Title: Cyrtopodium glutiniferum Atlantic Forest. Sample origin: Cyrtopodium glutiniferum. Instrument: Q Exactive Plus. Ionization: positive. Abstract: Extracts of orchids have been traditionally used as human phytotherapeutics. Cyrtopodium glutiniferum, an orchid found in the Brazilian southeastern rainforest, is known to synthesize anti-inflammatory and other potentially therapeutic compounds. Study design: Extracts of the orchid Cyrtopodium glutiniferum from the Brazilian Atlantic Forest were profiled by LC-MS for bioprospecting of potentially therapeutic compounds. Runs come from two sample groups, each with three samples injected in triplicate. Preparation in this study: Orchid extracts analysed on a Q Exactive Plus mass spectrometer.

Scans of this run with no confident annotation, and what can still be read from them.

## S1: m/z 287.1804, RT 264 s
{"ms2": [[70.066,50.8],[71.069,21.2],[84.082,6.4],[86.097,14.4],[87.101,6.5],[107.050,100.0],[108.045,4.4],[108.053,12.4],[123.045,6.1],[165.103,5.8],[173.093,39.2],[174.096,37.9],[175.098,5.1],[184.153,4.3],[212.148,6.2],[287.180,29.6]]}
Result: Likely formula C13H23N3O4 ([M+H]+, ion C13H24N3O4+). The selected precursor is its M+1 isotope peak.

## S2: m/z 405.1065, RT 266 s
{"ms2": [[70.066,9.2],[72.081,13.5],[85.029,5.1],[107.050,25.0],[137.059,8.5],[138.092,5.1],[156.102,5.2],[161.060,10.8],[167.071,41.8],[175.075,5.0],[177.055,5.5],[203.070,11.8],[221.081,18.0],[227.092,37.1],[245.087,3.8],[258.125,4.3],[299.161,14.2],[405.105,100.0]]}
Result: Small ions: 156.102 C8H14NO2+, 138.092 C8H12NO+, 107.050 C7H7O+, 85.029 C4H5O2+, 72.081 C4H10N+, 70.066 C4H8N+. Often a marker: 70.066 (proline immonium); isomers are possible.

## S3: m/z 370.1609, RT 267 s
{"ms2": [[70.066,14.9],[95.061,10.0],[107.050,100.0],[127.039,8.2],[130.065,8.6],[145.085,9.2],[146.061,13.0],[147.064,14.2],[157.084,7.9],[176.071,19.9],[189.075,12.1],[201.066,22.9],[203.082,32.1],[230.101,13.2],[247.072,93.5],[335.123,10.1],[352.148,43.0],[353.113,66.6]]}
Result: Best ion formula, uncertain: C16H24N3O7+. This ion alone may not settle the call.
Peak assignments: 203.082 C11H11N2O2+ | 201.066 C11H9N2O2+ | 176.071 C10H10NO2+ | 146.061 C9H8NO+ | 130.065 C9H8N+ | 127.039 C6H7O3+ | 107.050 C7H7O+ | 95.061 C5H7N2+ | 70.066 C4H8N+
